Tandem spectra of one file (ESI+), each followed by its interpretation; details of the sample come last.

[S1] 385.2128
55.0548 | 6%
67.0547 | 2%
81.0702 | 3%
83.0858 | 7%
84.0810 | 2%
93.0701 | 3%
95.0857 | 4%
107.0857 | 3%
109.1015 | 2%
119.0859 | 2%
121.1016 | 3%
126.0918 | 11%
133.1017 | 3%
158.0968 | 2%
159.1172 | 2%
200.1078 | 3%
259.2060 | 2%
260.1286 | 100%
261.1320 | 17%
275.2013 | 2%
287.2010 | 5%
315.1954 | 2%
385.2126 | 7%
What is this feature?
Tentative formulas, best first: C22H29N2O4+, score 0.78. The first would be C22H28N2O4 as [M+H]+. If C22H29N2O4+: assigned ions: 287.2010 C19H27O2+, 260.1286 C15H18NO3+, 126.0918 C7H12NO+, 95.0857 C7H11+, 83.0858 C6H11+, 55.0548 C4H7+. tR 3.7 min.

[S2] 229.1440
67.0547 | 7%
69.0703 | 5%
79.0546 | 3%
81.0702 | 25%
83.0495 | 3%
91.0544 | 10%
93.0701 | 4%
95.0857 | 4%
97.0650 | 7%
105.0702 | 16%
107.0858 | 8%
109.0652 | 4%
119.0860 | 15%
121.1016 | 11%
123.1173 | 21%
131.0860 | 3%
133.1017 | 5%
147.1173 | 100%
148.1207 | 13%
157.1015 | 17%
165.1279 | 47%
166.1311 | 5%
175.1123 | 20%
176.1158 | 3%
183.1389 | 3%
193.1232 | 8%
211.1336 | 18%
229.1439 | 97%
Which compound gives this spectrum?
Likely the lipid FA 12:2;O2 (C12H20O4, [M+H]+). tR 3.7 min.
Peak formulas, by exact mass: 67.0547 = C5H7+; 69.0703 = C5H9+; 81.0702 = C6H9+; 91.0544 = C7H7+; 95.0857 = C7H11+; 97.0650 = C6H9O+; 105.0702 = C8H9+; 107.0858 = C8H11+; 109.0652 = C7H9O+; 119.0860 = C9H11+; 121.1016 = C9H13+; 123.1173 = C9H15+; 133.1017 = C10H13+ (C2H8O4 lost); 147.1173 = C11H15+ (CH6O4 lost); 157.1015 = C12H13+ (H8O4 lost); 165.1279 = C11H17O+ (CH2O2 + H2O lost); 175.1123 = C12H15O+ (3 H2O lost); 193.1232 = C12H17O2+ (2 H2O lost); 211.1336 = C12H19O3+ (H2O lost); 229.1439 = C12H21O4+ precursor

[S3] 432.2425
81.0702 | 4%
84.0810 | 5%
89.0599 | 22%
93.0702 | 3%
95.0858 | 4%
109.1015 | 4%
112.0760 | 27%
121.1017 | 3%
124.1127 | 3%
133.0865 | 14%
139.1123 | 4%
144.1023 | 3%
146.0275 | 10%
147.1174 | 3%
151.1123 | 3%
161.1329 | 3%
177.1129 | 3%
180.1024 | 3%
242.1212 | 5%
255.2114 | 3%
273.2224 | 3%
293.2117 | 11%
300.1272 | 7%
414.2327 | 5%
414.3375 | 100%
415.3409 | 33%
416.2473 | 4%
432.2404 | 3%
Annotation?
Ion formula probably C21H38NO6S+. This scan alone may not settle the call. Much of the strong signal is not assigned to this ion. tR 3.7 min.

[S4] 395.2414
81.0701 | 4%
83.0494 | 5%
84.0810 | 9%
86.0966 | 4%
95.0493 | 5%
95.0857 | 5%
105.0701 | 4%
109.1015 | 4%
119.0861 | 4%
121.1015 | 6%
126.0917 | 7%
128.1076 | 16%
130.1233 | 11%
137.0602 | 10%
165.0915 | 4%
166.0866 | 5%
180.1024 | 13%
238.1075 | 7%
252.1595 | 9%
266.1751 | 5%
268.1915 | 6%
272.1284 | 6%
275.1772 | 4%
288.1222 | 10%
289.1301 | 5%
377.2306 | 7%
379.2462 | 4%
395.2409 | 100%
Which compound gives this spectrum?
Mass differences fit H2O to 377.2306. By mass alone: 137.0602 C8H9O2+, 130.1233 C7H16NO+, 128.1076 C7H14NO+, 126.0917 C7H12NO+, 121.1015 C9H13+, 119.0861 C9H11+, 109.1015 C8H13+, 105.0701 C8H9+, 95.0857 C7H11+, 95.0493 C6H7O+, 86.0966 C5H12N+, 84.0810 C5H10N+, 83.0494 C5H7O+, 81.0701 C6H9+. Commonly read as 86.0966 (leucine or isoleucine immonium), 84.0810 (lysine or pipecolate immonium), though other structures fit. tR 3.6 min.

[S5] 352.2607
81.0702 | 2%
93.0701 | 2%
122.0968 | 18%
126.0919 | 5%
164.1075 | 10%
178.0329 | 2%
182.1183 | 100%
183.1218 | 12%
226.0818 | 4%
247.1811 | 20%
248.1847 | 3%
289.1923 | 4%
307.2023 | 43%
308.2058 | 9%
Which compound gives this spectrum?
Ion formula probably C19H34N3O3+. tR 3.7 min.
Peak formulas, by exact mass: 122.0968 = C8H12N+; 126.0919 = C7H12NO+; 164.1075 = C10H14NO+; 182.1183 = C10H16NO2+; 247.1811 = C15H23N2O+; 289.1923 = C17H25N2O2+ (C2H9NO lost); 307.2023 = C17H27N2O3+ (C2H7N lost)

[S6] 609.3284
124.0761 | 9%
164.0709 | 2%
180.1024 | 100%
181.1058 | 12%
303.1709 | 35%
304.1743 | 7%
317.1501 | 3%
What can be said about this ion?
Ion formula probably C33H45N4O7+. tR 3.7 min.
Peak formulas, by exact mass: 124.0761 = C7H10NO+; 180.1024 = C10H14NO2+; 303.1709 = C17H23N2O3+

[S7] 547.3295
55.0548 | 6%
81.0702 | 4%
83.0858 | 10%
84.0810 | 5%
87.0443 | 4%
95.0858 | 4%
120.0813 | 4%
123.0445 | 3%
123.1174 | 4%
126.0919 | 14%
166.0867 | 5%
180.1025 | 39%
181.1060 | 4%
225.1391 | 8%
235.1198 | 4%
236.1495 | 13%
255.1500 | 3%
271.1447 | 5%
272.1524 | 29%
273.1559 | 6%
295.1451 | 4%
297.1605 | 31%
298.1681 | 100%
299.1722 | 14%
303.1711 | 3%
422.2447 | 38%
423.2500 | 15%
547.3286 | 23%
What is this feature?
Ion formula probably C32H43N4O4+. This scan alone may not settle the call. tR 3.6 min.
Peak formulas, by exact mass: 55.0548 = C4H7+; 83.0858 = C6H11+; 84.0810 = C5H10N+; 120.0813 = C8H10N+; 126.0919 = C7H12NO+; 166.0867 = C9H12NO2+; 180.1025 = C10H14NO2+; 225.1391 = C15H17N2+; 235.1198 = C11H15N4O2+; 271.1447 = C16H19N2O2+; 272.1524 = C16H20N2O2+•; 295.1451 = C18H19N2O2+; 297.1605 = C18H21N2O2+; 298.1681 = C18H22N2O2+•; 422.2447 = C25H32N3O3+; 547.3286 = C32H43N4O4+ precursor

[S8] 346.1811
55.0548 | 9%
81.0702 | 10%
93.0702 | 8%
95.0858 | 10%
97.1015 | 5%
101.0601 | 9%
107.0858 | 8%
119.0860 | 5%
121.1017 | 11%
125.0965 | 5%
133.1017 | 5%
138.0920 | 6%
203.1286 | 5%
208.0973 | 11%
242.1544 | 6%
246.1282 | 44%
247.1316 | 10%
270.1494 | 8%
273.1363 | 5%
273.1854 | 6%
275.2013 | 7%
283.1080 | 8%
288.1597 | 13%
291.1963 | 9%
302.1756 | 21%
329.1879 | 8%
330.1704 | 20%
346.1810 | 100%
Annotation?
By mass alone: 138.0920 C8H12NO+, 133.1017 C10H13+, 125.0965 C8H13O+, 121.1017 C9H13+, 119.0860 C9H11+, 107.0858 C8H11+, 101.0601 C5H9O2+, 97.1015 C7H13+, 95.0858 C7H11+, 93.0702 C7H9+, 81.0702 C6H9+, 55.0548 C4H7+. tR 3.6 min.

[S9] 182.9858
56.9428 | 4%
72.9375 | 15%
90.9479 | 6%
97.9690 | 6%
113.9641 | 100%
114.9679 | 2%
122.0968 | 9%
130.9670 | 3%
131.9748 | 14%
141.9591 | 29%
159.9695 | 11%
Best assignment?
Reads as inorganic or metal-containing ion. tR 3.7 min.

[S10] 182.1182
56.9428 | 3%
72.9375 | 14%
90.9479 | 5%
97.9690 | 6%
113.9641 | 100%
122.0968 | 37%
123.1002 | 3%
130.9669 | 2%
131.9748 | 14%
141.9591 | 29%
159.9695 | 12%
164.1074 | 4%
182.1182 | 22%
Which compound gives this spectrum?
Mass differences fit C2H4O2 to 122.0968. By mass alone: 122.0968 C8H12N+. tR 3.6 min.

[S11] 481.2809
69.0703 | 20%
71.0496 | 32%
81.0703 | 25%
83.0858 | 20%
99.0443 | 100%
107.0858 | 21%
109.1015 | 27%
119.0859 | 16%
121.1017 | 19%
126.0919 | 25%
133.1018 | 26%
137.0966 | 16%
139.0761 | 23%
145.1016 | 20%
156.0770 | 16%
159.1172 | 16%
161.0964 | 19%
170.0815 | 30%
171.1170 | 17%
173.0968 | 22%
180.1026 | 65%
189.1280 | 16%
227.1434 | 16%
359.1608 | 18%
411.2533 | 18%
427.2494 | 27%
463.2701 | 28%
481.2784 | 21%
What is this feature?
Tentative formulas, best first: C27H37N4O4+, score 0.19. Mass differences fit H2O to 463.2701, 3 H2O to 427.2494. By mass alone: 171.1170 C13H15+, 170.0815 C8H12NO3+, 159.1172 C12H15+, 156.0770 C6H10N3O2+, 145.1016 C11H13+, 139.0761 C8H11O2+, 137.0966 C9H13O+, 133.1018 C10H13+, 126.0919 C7H12NO+, 121.1017 C9H13+, 119.0859 C9H11+, 109.1015 C8H13+, 107.0858 C8H11+, 99.0443 C5H7O2+, 83.0858 C6H11+, 81.0703 C6H9+, 71.0496 C4H7O+, 69.0703 C5H9+. tR 3.6 min.

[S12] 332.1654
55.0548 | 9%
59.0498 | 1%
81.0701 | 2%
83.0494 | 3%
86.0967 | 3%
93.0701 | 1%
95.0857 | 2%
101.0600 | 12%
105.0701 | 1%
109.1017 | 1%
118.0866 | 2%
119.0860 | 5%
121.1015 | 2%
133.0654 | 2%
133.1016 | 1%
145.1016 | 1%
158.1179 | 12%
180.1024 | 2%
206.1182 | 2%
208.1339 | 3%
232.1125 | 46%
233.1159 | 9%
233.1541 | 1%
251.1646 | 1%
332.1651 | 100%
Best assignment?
Ion C22H22NO2+, likely [M]+ of C22H22NO2; structure open. This scan alone may not settle the call. tR 3.6 min.
Chance of each structure for C22H22NO2 [M]+: 39% 5-(3,5-diphenylpyridin-1-ium-1-yl)pentanoic acid, O=C(O)CCCC[n+]1cc(-c2ccccc2)cc(-c2ccccc2)c1; 5% O=C(O)CCCC[n+]1ccc(C=Cc2cccc3ccccc23)cc1 (in silico); 56% something else
Peak formulas, by exact mass: 55.0548 = C4H7+; 83.0494 = C5H7O+; 86.0967 = C5H12N+; 95.0857 = C7H11+; 101.0600 = C5H9O2+; 119.0860 = C9H11+; 121.1015 = C9H13+; 133.0654 = C9H9O+; 206.1182 = C12H16NO2+; 232.1125 = C17H14N+; 332.1651 = C22H22NO2+ precursor

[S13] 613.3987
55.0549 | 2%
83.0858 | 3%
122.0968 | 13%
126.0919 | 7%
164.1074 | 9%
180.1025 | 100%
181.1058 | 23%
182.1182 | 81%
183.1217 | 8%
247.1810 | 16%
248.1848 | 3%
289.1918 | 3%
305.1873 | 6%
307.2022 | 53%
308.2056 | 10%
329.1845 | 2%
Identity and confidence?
Possibly a dimer of the ion at 307.2022. By mass alone: 164.1074 C10H14NO+, 126.0919 C7H12NO+, 122.0968 C8H12N+. tR 3.7 min.

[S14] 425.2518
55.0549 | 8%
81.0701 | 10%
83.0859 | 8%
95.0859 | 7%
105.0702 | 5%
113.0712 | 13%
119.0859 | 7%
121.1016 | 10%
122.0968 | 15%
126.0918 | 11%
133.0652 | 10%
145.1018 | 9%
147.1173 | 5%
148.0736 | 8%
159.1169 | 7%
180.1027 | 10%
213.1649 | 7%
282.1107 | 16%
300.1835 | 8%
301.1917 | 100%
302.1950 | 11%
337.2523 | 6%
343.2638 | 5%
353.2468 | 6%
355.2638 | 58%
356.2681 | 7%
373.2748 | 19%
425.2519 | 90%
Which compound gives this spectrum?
By mass alone: 159.1169 C12H15+, 147.1173 C11H15+, 145.1018 C11H13+, 126.0918 C7H12NO+, 122.0968 C8H12N+, 121.1016 C9H13+, 119.0859 C9H11+, 113.0712 C5H9N2O+, 105.0702 C8H9+, 95.0859 C7H11+, 83.0859 C6H11+, 81.0701 C6H9+, 55.0549 C4H7+. tR 3.6 min.

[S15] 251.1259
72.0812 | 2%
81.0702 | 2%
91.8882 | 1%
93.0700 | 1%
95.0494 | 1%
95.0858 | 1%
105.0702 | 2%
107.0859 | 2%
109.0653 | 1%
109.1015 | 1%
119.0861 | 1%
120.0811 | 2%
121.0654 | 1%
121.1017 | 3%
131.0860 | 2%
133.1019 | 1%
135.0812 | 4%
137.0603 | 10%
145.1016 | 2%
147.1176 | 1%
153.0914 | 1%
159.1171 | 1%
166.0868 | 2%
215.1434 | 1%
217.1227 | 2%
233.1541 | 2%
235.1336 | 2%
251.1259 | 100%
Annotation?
By mass alone: 121.1017 C9H13+, 120.0811 C8H10N+, 109.1015 C8H13+, 109.0653 C7H9O+, 107.0859 C8H11+, 95.0858 C7H11+, 95.0494 C6H7O+, 93.0700 C7H9+, 81.0702 C6H9+, 72.0812 C4H10N+. Commonly read as 120.0811 (phenylalanine immonium), though other structures fit. tR 3.6 min.

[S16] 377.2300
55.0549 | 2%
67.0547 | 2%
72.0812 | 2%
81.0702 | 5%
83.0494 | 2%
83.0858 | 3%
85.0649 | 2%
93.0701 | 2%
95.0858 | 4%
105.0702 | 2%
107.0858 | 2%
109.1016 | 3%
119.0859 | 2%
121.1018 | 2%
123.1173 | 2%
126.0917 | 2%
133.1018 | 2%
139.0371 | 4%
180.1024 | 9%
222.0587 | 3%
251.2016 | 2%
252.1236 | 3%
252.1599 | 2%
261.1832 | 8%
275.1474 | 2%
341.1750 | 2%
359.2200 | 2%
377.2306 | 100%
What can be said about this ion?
Ion formula probably C20H34NaO5+. This scan alone may not settle the call. tR 3.6 min.
Peak formulas, by exact mass: 55.0549 = C4H7+; 67.0547 = C5H7+; 81.0702 = C6H9+; 83.0494 = C5H7O+; 83.0858 = C6H11+; 85.0649 = C5H9O+; 93.0701 = C7H9+; 95.0858 = C7H11+; 105.0702 = C8H9+; 107.0858 = C8H11+; 109.1016 = C8H13+; 119.0859 = C9H11+; 121.1018 = C9H13+; 123.1173 = C9H15+; 133.1018 = C10H13+; 139.0371 = C5H8NaO3+; 251.2016 = C16H27O2+; 261.1832 = C15H26NaO2+; 359.2200 = C20H32NaO4+ (H2O lost); 377.2306 = C20H34NaO5+ precursor

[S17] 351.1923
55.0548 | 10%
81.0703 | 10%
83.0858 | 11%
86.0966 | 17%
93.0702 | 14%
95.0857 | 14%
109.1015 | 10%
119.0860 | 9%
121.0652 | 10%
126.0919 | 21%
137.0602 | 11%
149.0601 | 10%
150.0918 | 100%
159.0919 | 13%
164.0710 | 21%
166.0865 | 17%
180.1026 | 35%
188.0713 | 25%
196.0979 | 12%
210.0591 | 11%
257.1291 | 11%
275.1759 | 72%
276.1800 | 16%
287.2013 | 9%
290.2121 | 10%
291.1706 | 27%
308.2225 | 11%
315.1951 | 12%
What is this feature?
Ion formula probably C18H27N2O5+. This scan alone may not settle the call. tR 3.6 min.
Peak formulas, by exact mass: 55.0548 = C4H7+; 81.0703 = C6H9+; 83.0858 = C6H11+; 86.0966 = C5H12N+; 93.0702 = C7H9+; 95.0857 = C7H11+; 109.1015 = C8H13+; 119.0860 = C9H11+; 121.0652 = C8H9O+; 126.0919 = C7H12NO+; 137.0602 = C8H9O2+; 149.0601 = C9H9O2+; 150.0918 = C9H12NO+; 159.0919 = C10H11N2+; 164.0710 = C9H10NO2+; 166.0865 = C9H12NO2+; 180.1026 = C10H14NO2+; 188.0713 = C11H10NO2+; 196.0979 = C10H14NO3+; 257.1291 = C15H17N2O2+ (C3H10O3 lost); 275.1759 = C16H23N2O2+ (C2H4O3 lost); 291.1706 = C16H23N2O3+ (C2H4O2 lost)

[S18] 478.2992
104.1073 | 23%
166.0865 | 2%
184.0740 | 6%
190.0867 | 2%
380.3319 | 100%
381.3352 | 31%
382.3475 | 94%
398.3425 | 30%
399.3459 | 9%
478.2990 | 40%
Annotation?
Ion formula probably C27H44NO4S+. tR 3.7 min.
Peak formulas, by exact mass: 104.1073 = C5H14NO+; 380.3319 = C27H42N+ (H2O4S lost); 382.3475 = C27H44N+ (O4S lost); 398.3425 = C27H44NO+ (SO3 lost); 478.2990 = C27H44NO4S+ precursor

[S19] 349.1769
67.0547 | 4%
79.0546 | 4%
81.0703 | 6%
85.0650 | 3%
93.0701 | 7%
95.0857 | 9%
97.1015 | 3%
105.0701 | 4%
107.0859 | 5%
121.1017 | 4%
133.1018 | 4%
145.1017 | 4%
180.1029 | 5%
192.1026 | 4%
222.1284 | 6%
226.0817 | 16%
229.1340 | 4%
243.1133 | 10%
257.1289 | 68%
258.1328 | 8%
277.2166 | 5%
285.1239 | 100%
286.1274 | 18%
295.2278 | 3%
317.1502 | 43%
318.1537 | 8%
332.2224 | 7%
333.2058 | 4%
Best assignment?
Ion formula probably C18H25N2O5+. tR 3.7 min.
Peak formulas, by exact mass: 67.0547 = C5H7+; 81.0703 = C6H9+; 93.0701 = C7H9+; 95.0857 = C7H11+; 107.0859 = C8H11+; 121.1017 = C9H13+; 180.1029 = C10H14NO2+; 222.1284 = C16H16N+; 229.1340 = C14H17N2O+; 243.1133 = C14H15N2O2+; 257.1289 = C15H17N2O2+ (C3H8O3 lost); 285.1239 = C16H17N2O3+ (C2H8O2 lost); 317.1502 = C17H21N2O4+ (CH4O lost)

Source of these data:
Organism or sample type: Homo sapiens
MS platform: Q Exactive
Treatment: vegan diet
Extract: methanol-water (1:1)
Method: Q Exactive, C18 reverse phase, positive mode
Material form: lyophilized
Material: feces
Project: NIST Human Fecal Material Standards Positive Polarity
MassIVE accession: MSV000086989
